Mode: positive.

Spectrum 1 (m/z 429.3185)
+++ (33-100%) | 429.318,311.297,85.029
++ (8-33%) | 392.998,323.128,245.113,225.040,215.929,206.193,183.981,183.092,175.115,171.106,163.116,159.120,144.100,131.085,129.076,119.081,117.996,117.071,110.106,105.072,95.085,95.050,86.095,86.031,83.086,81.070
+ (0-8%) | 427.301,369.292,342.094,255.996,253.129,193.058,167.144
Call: Fragments with one fitting formula: 86.095 C5H12N+, 83.086 C6H11+. Formula: undetermined. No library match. tR 206 s.

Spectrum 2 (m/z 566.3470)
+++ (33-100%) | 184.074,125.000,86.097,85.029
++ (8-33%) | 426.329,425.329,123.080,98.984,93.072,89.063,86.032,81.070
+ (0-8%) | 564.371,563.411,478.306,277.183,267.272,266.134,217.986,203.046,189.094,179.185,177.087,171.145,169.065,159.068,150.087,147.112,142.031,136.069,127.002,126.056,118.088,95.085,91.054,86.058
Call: Composition C27H53NO9P+; not identified further. A better scan would help confirm this. tR 208 s.
Annotated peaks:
  m/z 425.329 C25H45O5+ (C2H8NO4P lost)
  m/z 217.986 C6H5NO6P+
  m/z 203.046 C8H12O4P+
  m/z 169.065 C12H9O+
  m/z 127.002 C5H3O4+
  m/z 126.056 C6H8NO2+
  m/z 123.080 C8H11O+
  m/z 118.088 C5H12NO2+
  m/z 98.984 H4O4P+
  m/z 95.085 C7H11+
  m/z 93.072 C7H9+
  m/z 91.054 C7H7+
  m/z 86.097 C5H12N+
  m/z 85.029 C4H5O2+
  m/z 81.070 C6H9+

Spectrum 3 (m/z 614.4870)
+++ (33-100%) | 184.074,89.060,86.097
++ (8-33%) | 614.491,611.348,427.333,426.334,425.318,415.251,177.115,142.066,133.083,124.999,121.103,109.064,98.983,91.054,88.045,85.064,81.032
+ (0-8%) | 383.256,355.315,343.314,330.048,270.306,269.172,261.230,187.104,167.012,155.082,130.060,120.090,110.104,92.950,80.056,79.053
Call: Fragments with one fitting formula: 121.103 C9H13+, 89.060 C4H9O2+, 86.097 C5H12N+. Often a marker: 89.060 (polyethylene glycol unit); isomers are possible. Formula: undetermined. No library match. tR 210 s.

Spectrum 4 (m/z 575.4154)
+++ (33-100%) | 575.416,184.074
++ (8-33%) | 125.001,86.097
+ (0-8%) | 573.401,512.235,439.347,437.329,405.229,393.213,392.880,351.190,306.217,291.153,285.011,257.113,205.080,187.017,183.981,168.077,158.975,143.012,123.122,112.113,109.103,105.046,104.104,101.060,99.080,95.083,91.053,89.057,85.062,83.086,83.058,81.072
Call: A weak lead: SM 25:2;O2, C30H59N2O6P, [M+H]+. tR 212 s.
Annotated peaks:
  m/z 575.416 precursor
  m/z 393.213 C17H34N2O6P+ (C13H26 lost)
  m/z 351.190 C16H32O6P+
  m/z 306.217 C15H33NO3P+
  m/z 168.077 C5H15NO3P+
  m/z 112.113 C7H14N+
  m/z 109.103 C8H13+
  m/z 101.060 C5H9O2+
  m/z 99.080 C6H11O+
  m/z 91.053 C7H7+
  m/z 86.097 C5H12N+
  m/z 83.086 C6H11+
  m/z 81.072 C6H9+

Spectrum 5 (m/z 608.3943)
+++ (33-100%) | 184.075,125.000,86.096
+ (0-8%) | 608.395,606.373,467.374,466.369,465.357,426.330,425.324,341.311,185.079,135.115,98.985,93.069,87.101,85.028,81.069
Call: A weak lead: PC 22:1;O, C30H58NO9P, [M+H]+. tR 214 s.
Annotated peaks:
  m/z 608.395 precursor
  m/z 98.985 H4O4P+
  m/z 93.069 C7H9+
  m/z 86.096 C5H12N+
  m/z 81.069 C6H9+

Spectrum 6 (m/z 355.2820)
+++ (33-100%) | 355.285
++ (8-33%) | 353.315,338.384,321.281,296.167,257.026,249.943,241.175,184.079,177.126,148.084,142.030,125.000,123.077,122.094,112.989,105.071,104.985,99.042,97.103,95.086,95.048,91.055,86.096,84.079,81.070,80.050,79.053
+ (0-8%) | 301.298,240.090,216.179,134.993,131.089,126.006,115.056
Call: Fragments with one fitting formula: 97.103 C7H13+, 95.086 C7H11+, 86.096 C5H12N+. Often a marker: 86.096 (leucine or isoleucine immonium); isomers are possible. Formula: undetermined. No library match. tR 215 s.

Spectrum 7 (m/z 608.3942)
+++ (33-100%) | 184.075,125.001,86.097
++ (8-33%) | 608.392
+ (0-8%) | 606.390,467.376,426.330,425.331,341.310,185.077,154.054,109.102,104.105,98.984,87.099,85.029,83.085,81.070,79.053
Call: A weak lead: PC 22:1;O, C30H58NO9P, [M+H]+. tR 216 s.
Annotated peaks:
  m/z 98.984 H4O4P+
  m/z 86.097 C5H12N+
  m/z 85.029 C4H5O2+
  m/z 81.070 C6H9+

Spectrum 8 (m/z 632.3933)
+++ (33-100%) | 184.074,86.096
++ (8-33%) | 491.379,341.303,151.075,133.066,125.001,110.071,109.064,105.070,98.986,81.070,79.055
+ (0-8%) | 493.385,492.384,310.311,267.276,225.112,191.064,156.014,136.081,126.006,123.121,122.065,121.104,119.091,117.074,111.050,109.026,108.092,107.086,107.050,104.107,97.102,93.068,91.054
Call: Tentative composition C32H59NO9P+. tR 216 s.
Annotated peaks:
  m/z 491.379 C30H51O5+ (C2H8NO4P lost)
  m/z 341.303 C21H41O3+
  m/z 310.311 C20H40NO+
  m/z 225.112 C12H17O4+
  m/z 151.075 C9H11O2+
  m/z 133.066 C9H9O+
  m/z 109.064 C7H9O+
  m/z 107.086 C8H11+
  m/z 107.050 C7H7O+
  m/z 105.070 C8H9+
  m/z 104.107 C5H14NO+
  m/z 98.986 H4O4P+
  m/z 97.102 C7H13+
  m/z 93.068 C7H9+
  m/z 91.054 C7H7+
  m/z 86.096 C5H12N+
  m/z 81.070 C6H9+
  m/z 79.055 C6H7+

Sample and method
Species: Mus musculus
Mass spectrometer: maXis
This injection: health: acute Trypanosoma cruzi infection (Chagas disease); material: heart tissue
Title: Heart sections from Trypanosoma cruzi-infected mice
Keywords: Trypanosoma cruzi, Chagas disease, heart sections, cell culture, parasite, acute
